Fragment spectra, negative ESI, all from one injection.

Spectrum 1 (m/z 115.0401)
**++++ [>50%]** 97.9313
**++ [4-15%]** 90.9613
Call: The ion is C5H7O3-. This scan alone may not settle the call. The spectrum may be mixed. Eluted at 592 s. Collision energy 40.

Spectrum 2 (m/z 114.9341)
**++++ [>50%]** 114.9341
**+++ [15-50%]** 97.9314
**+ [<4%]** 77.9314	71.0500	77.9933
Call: Likely inorganic or metal-containing ion. The spectrum may be mixed. Eluted at 592 s. Collision energy 40.

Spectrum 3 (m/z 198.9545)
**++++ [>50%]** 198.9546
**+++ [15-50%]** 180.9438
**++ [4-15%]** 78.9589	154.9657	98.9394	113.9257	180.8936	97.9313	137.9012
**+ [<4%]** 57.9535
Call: Likely inorganic or metal-containing ion. The spectrum may be mixed. Eluted at 593 s. Collision energy 40.

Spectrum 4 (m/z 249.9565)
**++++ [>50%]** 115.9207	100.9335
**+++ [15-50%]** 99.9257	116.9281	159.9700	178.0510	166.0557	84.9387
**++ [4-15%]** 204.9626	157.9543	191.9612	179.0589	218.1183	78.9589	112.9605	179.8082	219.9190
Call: Likely inorganic or metal-containing ion. Eluted at 593 s. Collision energy 40.

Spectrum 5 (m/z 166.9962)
**++++ [>50%]** 68.9958 [CH2NaO2-]
**+++ [15-50%]** 79.9573	166.9953 [C5H4NaO5- precursor]
**++ [4-15%]** 73.0295
**+ [<4%]** 80.9565	86.9701	151.0065
Call: Ion C5H4NaO5-, likely [M-H+HCOONa]- of C4H4O3; structure open. This ion alone may not settle the call. Eluted at 594 s. Collision energy 40.

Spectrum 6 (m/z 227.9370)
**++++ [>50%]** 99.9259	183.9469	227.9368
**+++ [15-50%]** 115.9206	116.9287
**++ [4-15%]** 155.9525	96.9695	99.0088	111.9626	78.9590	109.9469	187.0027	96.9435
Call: Likely inorganic or metal-containing ion. Eluted at 594 s. Collision energy 40.

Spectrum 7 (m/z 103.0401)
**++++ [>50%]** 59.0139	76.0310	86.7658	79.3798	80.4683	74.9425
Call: The ion is C4H7O3-. Some main peaks are unassigned, so the spectrum may be mixed. Eluted at 594 s. Collision energy 40.

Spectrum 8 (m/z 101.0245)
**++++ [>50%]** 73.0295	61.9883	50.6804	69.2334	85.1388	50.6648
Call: The ion is C4H5O3-. This scan alone may not settle the call. Some main peaks are unassigned, so the spectrum may be mixed. Eluted at 594 s. Collision energy 40.

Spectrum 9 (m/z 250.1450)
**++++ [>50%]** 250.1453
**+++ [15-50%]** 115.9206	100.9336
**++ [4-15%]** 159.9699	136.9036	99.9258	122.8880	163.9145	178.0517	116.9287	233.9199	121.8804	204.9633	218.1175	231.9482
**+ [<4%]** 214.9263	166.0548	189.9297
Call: Ion formula probably C14H20NO3-. This spectrum alone may not be enough to confirm it. The spectrum may be mixed. Eluted at 594 s. Collision energy 40.

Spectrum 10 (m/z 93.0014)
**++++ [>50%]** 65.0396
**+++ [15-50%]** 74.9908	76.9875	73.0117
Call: Ion formula probably C2H5O2S-. This ion alone may not settle the call. The spectrum may be mixed. Eluted at 595 s. Collision energy 40.

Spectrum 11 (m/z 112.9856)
**++++ [>50%]** 68.9958 [CF3-]
**+++ [15-50%]** 85.0290	91.8602
**++ [4-15%]** 96.0899	57.0343
Call: Likely Trifluoroacetic acid, O=C(O)C(F)(F)F (C2HF3O2, [M-H]-). Class: Carboxylic acids and derivatives. The spectrum may be mixed. Eluted at 595 s. Collision energy 40.
Structure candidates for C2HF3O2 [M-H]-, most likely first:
- 0.76 Trifluoroacetic acid, O=C(O)C(F)(F)F
- 0.24 not listed

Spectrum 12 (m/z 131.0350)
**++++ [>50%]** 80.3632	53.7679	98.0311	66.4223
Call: Ion formula probably C5H7O4-. This ion alone may not settle the call. Some main peaks are unassigned, so the spectrum may be mixed. Eluted at 596 s. Collision energy 40.

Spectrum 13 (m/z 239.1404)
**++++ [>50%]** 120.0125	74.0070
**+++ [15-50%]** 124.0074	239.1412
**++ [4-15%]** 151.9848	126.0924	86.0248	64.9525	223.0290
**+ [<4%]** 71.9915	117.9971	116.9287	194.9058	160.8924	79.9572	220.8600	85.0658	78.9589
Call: No confident formula. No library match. The spectrum may be mixed. Eluted at 596 s. Collision energy 40.

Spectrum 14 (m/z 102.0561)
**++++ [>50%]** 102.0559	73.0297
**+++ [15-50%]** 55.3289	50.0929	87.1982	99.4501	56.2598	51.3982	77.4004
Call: The ion is C4H8NO2-. This scan alone may not settle the call. Some main peaks are unassigned, so the spectrum may be mixed. Eluted at 597 s. Collision energy 40.

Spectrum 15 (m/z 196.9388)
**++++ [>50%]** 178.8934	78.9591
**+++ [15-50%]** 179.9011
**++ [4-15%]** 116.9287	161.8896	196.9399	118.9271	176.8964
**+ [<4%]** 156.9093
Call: The ion is CH4NaO6P2-. This ion alone may not settle the call. The spectrum may be mixed. Eluted at 598 s. Collision energy 40.

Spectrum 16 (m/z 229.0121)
**++++ [>50%]** 96.9697 [H2O4P-]	78.9591 [O3P-]
**++ [4-15%]** 138.9802 [C2H4O5P-]
**+ [<4%]** 229.0121 [C5H10O8P- precursor]	116.9286	71.0137	188.9394
Call: Tentatively Ribose-5-phosphate, O=CC(O)C(O)C(O)COP(=O)(O)O (C5H11O8P, [M-H]-). Eluted at 599 s. Collision energy 40.
Structure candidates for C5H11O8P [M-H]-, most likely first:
- 0.59 Ribose-5-phosphate, O=CC(O)C(O)C(O)COP(=O)(O)O
- 0.08 Ribose 5-phosphate, O=P(O)(O)OCC1OC(O)C(O)C1O
- 0.33 not listed

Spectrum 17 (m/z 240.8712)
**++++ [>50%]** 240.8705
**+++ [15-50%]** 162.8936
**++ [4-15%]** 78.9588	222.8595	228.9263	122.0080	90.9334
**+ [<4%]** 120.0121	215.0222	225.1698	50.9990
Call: Likely inorganic or metal-containing ion. Eluted at 599 s. Collision energy 40.

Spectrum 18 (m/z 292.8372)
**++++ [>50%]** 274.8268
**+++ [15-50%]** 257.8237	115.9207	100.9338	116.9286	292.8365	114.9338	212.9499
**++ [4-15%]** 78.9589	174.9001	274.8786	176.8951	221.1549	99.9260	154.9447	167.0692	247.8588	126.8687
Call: Likely inorganic or metal-containing ion. The spectrum may be mixed. Eluted at 599 s. Collision energy 40.

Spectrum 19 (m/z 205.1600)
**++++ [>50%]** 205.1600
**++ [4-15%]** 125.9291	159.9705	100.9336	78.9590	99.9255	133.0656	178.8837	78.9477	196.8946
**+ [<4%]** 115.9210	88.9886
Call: Ion formula probably C14H21O-. This spectrum alone may not be enough to confirm it. Eluted at 599 s. Collision energy 40.

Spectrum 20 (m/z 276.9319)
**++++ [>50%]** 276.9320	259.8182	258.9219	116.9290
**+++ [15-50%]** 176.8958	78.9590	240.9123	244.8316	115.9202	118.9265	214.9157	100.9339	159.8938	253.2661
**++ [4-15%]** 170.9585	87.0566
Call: Likely inorganic or metal-containing ion. Eluted at 599 s. Collision energy 40.

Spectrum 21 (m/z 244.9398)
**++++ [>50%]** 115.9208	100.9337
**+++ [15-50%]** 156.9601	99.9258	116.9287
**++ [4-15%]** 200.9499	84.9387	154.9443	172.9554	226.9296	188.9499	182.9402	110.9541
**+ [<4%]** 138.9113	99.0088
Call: Likely inorganic or metal-containing ion. Eluted at 600 s. Collision energy 40.

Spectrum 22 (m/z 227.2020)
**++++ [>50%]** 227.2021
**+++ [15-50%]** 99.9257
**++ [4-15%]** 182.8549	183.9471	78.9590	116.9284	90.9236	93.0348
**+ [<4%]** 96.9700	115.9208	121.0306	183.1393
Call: Ion C14H27O2-, likely [M-H]- of C14H28O2; structure open. Eluted at 600 s. Collision energy 40.

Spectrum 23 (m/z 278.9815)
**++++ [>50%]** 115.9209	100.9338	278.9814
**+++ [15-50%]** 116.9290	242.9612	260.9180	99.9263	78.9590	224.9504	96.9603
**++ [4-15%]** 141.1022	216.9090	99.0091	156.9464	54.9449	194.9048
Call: Likely inorganic or metal-containing ion. Eluted at 600 s. Collision energy 40.

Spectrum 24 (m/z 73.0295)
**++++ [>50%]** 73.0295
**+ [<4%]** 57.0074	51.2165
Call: The ion is C3H5O2-. May be an in-source fragment. Eluted at 601 s. Collision energy 40.

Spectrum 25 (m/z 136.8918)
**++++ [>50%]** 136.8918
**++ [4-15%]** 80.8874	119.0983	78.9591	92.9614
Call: Likely inorganic or metal-containing ion. The spectrum may be mixed. Eluted at 601 s. Collision energy 40.

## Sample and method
Mass spectrometer: Thermo Q Exactive HF-X Orbitrap
Sample metadata: run type: pooled QC; method: negative ion data-dependent MS/MS; chromatography: HILIC; SeQuant ZIC- pHILIC (150 x 2.1mm,5um); material: Blood (serum)
Title: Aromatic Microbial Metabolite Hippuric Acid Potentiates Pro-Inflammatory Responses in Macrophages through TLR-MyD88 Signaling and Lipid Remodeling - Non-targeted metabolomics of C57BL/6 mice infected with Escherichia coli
